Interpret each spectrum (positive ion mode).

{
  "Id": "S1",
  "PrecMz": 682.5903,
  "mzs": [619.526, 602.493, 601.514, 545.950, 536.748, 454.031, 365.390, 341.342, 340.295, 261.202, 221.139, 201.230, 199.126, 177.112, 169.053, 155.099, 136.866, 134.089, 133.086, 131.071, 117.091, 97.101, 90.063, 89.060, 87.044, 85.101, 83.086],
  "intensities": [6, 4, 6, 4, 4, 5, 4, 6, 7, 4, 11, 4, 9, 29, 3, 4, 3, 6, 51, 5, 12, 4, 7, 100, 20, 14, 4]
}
Tentative composition C41H78NO6+. The spectrum may be mixed. Retention 5.6 min. Collision energy 35.

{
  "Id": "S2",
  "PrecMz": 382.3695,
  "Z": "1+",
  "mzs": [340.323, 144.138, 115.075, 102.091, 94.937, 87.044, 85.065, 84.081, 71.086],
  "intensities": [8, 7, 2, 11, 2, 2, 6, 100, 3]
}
Tentative composition C24H48NO2+. (p = 0.65). Retention 5.6 min. Collision energy 35.
Peak formulas, by exact mass: 84.081 = C5H10N+ | 85.065 = C5H9O+ | 102.091 = C5H12NO+ | 144.138 = C8H18NO+

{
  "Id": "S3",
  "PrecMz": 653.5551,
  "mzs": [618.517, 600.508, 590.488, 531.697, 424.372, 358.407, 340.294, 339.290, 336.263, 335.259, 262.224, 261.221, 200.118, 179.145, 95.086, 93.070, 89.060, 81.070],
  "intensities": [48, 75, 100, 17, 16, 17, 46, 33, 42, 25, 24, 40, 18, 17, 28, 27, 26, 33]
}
Ion formula C39H74NO6+; adduct and structure open. The selected precursor is its M+1 isotope peak. Retention 5.6 min. Collision energy 35.

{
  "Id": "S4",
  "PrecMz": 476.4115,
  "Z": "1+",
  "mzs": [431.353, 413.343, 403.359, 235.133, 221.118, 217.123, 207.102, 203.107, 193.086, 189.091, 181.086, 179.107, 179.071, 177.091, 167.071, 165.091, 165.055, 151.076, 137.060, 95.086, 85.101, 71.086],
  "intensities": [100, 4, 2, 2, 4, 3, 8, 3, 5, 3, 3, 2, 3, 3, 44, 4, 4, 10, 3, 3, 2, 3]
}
Precursor loses C2H7N to 431.353. Candidate ion formulas, none certain: C30H54NO3+, score 0.87. Top candidate: [M+H]+ of C30H53NO3. Under C30H54NO3+: main product ions: 431.353 C28H47O3+, 207.102 C12H15O3+, 193.086 C11H13O3+, 167.071 C9H11O3+, 165.091 C10H13O2+, 165.055 C9H9O3+, 151.076 C9H11O2+. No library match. Retention 5.6 min. Collision energy 35.

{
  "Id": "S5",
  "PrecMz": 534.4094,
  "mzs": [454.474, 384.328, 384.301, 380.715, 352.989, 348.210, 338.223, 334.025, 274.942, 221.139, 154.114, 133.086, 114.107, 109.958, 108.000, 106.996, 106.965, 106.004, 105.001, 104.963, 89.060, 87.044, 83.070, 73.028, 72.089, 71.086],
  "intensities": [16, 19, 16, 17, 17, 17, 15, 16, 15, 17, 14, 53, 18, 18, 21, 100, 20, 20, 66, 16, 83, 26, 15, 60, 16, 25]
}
By mass alone: 89.060 C4H9O2+, 87.044 C4H7O2+, 73.028 C3H5O2+, 71.086 C5H11+. Possible markers: 89.060 (polyethylene glycol unit). No confident formula. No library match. The spectrum may be mixed. Retention 5.7 min. Collision energy 35.

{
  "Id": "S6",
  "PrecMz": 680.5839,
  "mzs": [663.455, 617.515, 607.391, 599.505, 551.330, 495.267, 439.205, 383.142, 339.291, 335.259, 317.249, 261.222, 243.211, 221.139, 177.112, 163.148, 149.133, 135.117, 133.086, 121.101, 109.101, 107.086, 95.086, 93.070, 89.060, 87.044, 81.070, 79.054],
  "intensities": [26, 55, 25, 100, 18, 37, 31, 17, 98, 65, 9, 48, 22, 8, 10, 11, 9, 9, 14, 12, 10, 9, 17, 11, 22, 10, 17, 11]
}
Likely formula C41H74O6 ([M+NH4]+, ion C41H78NO6+). (p = 0.80). Retention 5.6 min. Collision energy 35.
Peak formulas, by exact mass: 79.054 = C6H7+ | 81.070 = C6H9+ | 87.044 = C4H7O2+ | 93.070 = C7H9+ | 95.086 = C7H11+ | 107.086 = C8H11+ | 109.101 = C8H13+ | 121.101 = C9H13+ | 135.117 = C10H15+ | 149.133 = C11H17+ | 163.148 = C12H19+ | 243.211 = C18H27+ | 261.222 = C18H29O+ | 335.259 = C21H35O3+ | 339.291 = C21H39O3+ | 599.505 = C39H67O4+ loss of C2H11NO2 | 617.515 = C39H69O5+ loss of C2H9NO

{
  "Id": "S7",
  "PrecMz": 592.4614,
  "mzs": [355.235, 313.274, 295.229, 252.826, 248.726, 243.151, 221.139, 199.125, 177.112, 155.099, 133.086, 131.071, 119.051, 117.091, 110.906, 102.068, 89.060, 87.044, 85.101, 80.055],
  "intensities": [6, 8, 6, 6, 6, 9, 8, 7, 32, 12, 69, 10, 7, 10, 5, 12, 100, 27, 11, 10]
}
By mass alone: 131.071 C6H11O3+, 117.091 C6H13O2+, 89.060 C4H9O2+, 87.044 C4H7O2+, 85.101 C6H13+. Possible markers: 89.060 (polyethylene glycol unit). No confident formula. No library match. Retention 5.7 min. Collision energy 35.

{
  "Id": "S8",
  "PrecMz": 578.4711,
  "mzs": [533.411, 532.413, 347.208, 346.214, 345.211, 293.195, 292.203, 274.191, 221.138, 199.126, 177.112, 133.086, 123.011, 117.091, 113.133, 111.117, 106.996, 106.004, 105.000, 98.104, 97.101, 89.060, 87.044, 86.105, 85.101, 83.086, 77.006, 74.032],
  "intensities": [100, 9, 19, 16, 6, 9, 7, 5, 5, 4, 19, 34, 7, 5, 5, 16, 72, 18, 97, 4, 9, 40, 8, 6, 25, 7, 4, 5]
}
Precursor loses C2H7N to 533.411. By mass alone: 111.117 C8H15+, 97.101 C7H13+, 89.060 C4H9O2+, 87.044 C4H7O2+, 85.101 C6H13+, 83.086 C6H11+. Possible markers: 89.060 (polyethylene glycol unit). No confident formula. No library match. The spectrum may be mixed. Retention 5.6 min. Collision energy 35.

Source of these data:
Sample origin: Homo sapiens
Mass spectrometer: Obitrap ID-X Tribrid
Study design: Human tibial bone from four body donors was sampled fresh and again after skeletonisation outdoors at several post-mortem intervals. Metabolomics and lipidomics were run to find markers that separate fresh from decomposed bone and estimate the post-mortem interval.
Material: tibial bone
Decomposition stage: Fresh
Clinical group: deceased body donor
Method: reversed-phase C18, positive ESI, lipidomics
Time: 2-10 days (fresh, pre-placement)
Title: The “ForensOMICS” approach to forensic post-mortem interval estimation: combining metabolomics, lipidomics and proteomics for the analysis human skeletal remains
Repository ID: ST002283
